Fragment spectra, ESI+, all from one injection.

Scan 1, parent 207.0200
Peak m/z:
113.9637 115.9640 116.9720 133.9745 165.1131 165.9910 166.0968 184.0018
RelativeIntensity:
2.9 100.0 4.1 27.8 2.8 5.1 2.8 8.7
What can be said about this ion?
Likely inorganic or metal-containing ion. A better scan would help confirm this. tR 560 s.

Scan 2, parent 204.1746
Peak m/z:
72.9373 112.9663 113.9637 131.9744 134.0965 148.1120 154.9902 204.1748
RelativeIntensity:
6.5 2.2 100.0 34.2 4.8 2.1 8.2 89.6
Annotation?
Ion formula probably C14H22N+. A better scan would help confirm this. Much of the strong signal is not assigned to this ion. tR 564 s.

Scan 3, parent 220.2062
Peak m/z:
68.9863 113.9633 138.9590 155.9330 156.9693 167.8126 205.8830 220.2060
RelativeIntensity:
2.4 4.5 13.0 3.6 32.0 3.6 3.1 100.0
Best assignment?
Likely inorganic or metal-containing ion. tR 567 s.

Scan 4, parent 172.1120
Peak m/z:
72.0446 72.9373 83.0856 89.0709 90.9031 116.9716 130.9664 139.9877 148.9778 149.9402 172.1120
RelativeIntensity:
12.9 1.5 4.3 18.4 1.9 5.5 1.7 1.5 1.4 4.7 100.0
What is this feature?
Ion formula probably C12H14N+. Another ion of the same compound would help confirm this. tR 567 s.

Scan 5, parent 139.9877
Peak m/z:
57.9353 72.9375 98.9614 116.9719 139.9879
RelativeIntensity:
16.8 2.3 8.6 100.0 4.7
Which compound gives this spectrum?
Likely inorganic or metal-containing ion. tR 570 s.

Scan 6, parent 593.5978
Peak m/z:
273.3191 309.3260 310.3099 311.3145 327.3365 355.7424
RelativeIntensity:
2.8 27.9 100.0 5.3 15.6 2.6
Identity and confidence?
[M+H]+ of C38H76N2O2; probably CCCCCCCCCCCCCCCCCC(=O)NCCNC(=O)CCCCCCCCCCCCCCCCC or a near isomer. Class: Fatty Acyls. tR 573 s.
Peak formulas, by exact mass: 309.3260 = C20H41N2+; 310.3099 = C20H40NO+; 327.3365 = C20H43N2O+
Possible structures for C38H76N2O2 [M+H]+ (probability): 75% CCCCCCCCCCCCCCCCCC(=O)NCCNC(=O)CCCCCCCCCCCCCCCCC; 25% other

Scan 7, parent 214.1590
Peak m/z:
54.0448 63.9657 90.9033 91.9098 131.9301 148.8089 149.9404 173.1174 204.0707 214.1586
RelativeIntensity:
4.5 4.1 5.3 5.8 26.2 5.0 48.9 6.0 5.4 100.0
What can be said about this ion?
Likely inorganic or metal-containing ion. tR 575 s.

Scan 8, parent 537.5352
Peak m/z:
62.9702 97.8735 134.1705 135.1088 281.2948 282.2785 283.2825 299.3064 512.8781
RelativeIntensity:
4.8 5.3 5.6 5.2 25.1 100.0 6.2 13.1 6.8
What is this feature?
[M+H]+ of C34H68N2O2; a weak lead is N-[2-(hexadecanoylamino)ethyl]hexadecanamide, CCCCCCCCCCCCCCCC(=O)NCCNC(=O)CCCCCCCCCCCCCCC or something close to it. Class: Fatty Acyls. tR 578 s.
Peak formulas, by exact mass: 281.2948 = C18H37N2+; 282.2785 = C18H36NO+; 299.3064 = C18H39N2O+
Possible structures for C34H68N2O2 [M+H]+ (probability): 67% N-[2-(hexadecanoylamino)ethyl]hexadecanamide, CCCCCCCCCCCCCCCC(=O)NCCNC(=O)CCCCCCCCCCCCCCC; 33% other

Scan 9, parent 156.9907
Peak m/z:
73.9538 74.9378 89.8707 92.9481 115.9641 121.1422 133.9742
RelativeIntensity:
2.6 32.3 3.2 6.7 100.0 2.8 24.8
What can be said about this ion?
Likely inorganic or metal-containing ion. tR 578 s.

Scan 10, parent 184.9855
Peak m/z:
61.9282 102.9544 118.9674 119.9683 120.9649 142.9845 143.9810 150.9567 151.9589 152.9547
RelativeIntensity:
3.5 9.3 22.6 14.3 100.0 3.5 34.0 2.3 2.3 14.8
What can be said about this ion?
Likely inorganic or metal-containing ion. tR 579 s.

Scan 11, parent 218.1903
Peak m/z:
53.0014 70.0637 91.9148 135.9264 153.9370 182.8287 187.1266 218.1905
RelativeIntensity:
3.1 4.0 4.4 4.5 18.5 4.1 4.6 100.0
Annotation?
Ion formula probably C15H24N+. tR 580 s.

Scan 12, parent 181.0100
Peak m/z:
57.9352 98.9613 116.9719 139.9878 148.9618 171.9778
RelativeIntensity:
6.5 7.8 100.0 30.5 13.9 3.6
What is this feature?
Likely inorganic or metal-containing ion. tR 580 s.

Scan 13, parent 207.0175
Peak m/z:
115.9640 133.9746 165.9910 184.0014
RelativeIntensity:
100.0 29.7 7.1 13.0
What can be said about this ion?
Likely inorganic or metal-containing ion. tR 583 s.

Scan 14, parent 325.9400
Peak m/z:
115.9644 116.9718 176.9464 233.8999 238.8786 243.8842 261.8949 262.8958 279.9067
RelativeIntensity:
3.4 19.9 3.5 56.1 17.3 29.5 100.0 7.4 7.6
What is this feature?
Likely inorganic or metal-containing ion. tR 584 s.

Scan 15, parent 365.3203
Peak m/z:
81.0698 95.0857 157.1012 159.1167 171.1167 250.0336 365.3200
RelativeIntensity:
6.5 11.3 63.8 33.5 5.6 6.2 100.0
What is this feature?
Ion formula probably C27H41+. A better scan would help confirm this. tR 585 s.
Peak formulas, by exact mass: 81.0698 = C6H9+; 95.0857 = C7H11+; 157.1012 = C12H13+; 159.1167 = C12H15+; 171.1167 = C13H15+; 365.3200 = C27H41+ (precursor)

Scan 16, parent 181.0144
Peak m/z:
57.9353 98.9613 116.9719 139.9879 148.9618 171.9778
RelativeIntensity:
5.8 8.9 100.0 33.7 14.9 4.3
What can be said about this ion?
Likely inorganic or metal-containing ion. tR 590 s.

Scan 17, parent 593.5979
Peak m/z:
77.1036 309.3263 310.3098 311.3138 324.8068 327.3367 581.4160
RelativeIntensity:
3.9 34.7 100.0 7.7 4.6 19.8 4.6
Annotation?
[M+H]+ of C38H76N2O2; probably CCCCCCCCCCCCCCCCCC(=O)NCCNC(=O)CCCCCCCCCCCCCCCCC or a near isomer. Class: Fatty Acyls. tR 595 s.
Peak formulas, by exact mass: 309.3263 = C20H41N2+; 310.3098 = C20H40NO+; 327.3367 = C20H43N2O+
Possible structures for C38H76N2O2 [M+H]+ (probability): 75% CCCCCCCCCCCCCCCCCC(=O)NCCNC(=O)CCCCCCCCCCCCCCCCC; 25% other

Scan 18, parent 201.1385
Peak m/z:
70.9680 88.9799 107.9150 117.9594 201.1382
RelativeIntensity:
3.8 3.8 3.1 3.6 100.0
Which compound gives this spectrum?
Composition C13H17N2+; not identified further. A better scan would help confirm this. tR 595 s.

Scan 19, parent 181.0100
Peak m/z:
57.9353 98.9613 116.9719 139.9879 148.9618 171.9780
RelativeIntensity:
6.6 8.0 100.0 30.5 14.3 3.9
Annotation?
Likely inorganic or metal-containing ion. tR 601 s.

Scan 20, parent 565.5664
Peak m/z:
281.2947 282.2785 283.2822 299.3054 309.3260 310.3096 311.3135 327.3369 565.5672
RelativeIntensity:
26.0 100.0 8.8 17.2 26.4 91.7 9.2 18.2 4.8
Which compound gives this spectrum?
[M+H]+ of C36H72N2O2; probably N-[2-(hexadecanoylamino)ethyl]octadecanamide, CCCCCCCCCCCCCCCCCC(=O)NCCNC(=O)CCCCCCCCCCCCCCC or a near isomer. Class: Fatty Acyls. tR 604 s.
Peak formulas, by exact mass: 281.2947 = C18H37N2+; 282.2785 = C18H36NO+; 299.3054 = C18H39N2O+; 309.3260 = C20H41N2+; 310.3096 = C20H40NO+; 327.3369 = C20H43N2O+; 565.5672 = C36H73N2O2+ (precursor)
Possible structures for C36H72N2O2 [M+H]+ (probability): 73% N-[2-(hexadecanoylamino)ethyl]octadecanamide, CCCCCCCCCCCCCCCCCC(=O)NCCNC(=O)CCCCCCCCCCCCCCC; 27% other

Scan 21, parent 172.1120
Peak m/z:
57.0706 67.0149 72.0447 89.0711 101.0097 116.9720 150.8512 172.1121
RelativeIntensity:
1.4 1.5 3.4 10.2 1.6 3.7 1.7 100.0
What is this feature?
Ion formula probably C12H14N+. A better scan would help confirm this. tR 608 s.

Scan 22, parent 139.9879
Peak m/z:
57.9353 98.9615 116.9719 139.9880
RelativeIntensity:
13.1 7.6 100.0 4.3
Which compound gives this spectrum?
Likely inorganic or metal-containing ion. tR 612 s.

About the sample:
Organism or sample type: Rattus
Acquired on: Q Exactive
Preparation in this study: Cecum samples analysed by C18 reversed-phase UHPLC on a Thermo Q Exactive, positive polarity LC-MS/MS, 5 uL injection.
Material: cecum
Method: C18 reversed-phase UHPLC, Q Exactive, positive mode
Title: SEED - Rat Cecum
